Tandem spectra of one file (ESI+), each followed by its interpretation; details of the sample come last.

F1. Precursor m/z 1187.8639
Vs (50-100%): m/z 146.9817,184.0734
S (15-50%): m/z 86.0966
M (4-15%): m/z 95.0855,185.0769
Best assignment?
No confident match or formula. It comes off at 8.0 min.

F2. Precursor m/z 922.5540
Vs (50-100%): m/z 86.0966 [C5H12N+],146.9818 [C2H5NaO4P+]
S (15-50%): m/z 184.0736
M (4-15%): m/z 67.0546 [C5H7+],69.0702 [C5H9+],95.0854 [C7H11+],671.5039,708.0038,822.1651
What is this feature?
Tentative composition C51H82NNaO10P+. Another ion of the same compound would help confirm this. (p = 0.76). It comes off at 8.1 min.

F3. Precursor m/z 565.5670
Vs (50-100%): m/z 282.2785 [C18H36NO+],310.3091 [C20H40NO+]
S (15-50%): m/z 281.2944 [C18H37N2+],299.3047 [C18H39N2O+],309.3254 [C20H41N2+],327.3349
M (4-15%): m/z 104.1112,451.9103,467.9185
Annotation?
[M+H]+ of C36H72N2O2; a weak lead is N-[2-(hexadecanoylamino)ethyl]octadecanamide, CCCCCCCCCCCCCCCCCC(=O)NCCNC(=O)CCCCCCCCCCCCCCC or something close to it. Likely class: Fatty Acyls. (p = 0.52). It comes off at 9.4 min.
Possible structures for C36H72N2O2 [M+H]+ (probability): N-[2-(hexadecanoylamino)ethyl]octadecanamide, CCCCCCCCCCCCCCCCCC(=O)NCCNC(=O)CCCCCCCCCCCCCCC, p=0.43 | something else, p=0.57

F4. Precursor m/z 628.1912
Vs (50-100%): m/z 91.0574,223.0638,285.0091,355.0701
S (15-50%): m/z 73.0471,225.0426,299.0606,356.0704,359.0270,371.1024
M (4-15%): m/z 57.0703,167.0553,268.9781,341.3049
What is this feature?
Reads as siloxane background ion. (p = 0.95). It comes off at 8.8 min.

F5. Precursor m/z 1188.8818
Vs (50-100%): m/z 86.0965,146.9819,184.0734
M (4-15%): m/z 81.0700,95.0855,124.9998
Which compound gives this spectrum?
No annotation. It comes off at 9.1 min.

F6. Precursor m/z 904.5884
Vs (50-100%): m/z 305.9797,341.3051 [C21H41O3+],627.5333 [C41H71O4+]
S (15-50%): m/z 57.0703 [C4H9+],67.0546 [C5H7+],71.0858 [C5H11+],81.0699 [C6H9+],85.1014 [C6H13+],86.0965,91.0542 [C7H7+],95.0855 [C7H11+],104.1071,119.0855 [C9H11+],146.9818
Identity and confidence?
Tentative composition C47H87NO13P+. Another ion of the same compound would help confirm this. (p = 0.76). It comes off at 8.5 min.

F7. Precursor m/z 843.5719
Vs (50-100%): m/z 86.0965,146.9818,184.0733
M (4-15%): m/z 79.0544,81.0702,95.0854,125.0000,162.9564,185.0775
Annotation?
Tentative composition C47H82NNaO8P+. What was isolated is the M+1 isotope of that ion. (p = 0.65). It comes off at 8.2 min.

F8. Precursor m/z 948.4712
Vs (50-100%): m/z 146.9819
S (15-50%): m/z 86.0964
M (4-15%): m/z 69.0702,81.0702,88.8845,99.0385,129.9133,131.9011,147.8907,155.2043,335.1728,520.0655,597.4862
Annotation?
Unassigned. It comes off at 9.3 min.

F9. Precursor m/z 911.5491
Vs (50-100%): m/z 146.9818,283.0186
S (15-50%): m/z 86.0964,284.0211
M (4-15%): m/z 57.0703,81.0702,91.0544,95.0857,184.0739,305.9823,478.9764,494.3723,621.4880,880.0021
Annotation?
Unknown. It comes off at 8.4 min.

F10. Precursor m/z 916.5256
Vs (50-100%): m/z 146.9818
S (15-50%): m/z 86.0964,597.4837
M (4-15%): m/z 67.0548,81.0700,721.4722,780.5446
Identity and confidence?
Unassigned. It comes off at 9.3 min.

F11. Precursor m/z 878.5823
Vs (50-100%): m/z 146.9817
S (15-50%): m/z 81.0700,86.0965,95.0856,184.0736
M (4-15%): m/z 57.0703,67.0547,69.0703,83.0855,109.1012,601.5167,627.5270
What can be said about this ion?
Unknown. It comes off at 8.0 min.

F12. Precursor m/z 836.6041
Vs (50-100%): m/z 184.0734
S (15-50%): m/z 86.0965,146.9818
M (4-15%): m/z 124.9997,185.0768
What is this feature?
Tentative composition C46H86NNaO8P+. Likely class: Glycerophospholipids. What was isolated is the M+2 isotope of that ion. (p = 0.80). It comes off at 8.1 min.

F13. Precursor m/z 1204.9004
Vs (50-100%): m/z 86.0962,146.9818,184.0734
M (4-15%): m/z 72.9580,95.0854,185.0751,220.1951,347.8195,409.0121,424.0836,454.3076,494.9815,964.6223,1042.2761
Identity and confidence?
Unassigned. It comes off at 9.0 min.

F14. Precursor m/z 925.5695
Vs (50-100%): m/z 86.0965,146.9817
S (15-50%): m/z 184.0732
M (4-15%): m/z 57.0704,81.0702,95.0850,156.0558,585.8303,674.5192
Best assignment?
Unassigned. It comes off at 8.4 min.

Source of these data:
Sample: blank or medium control
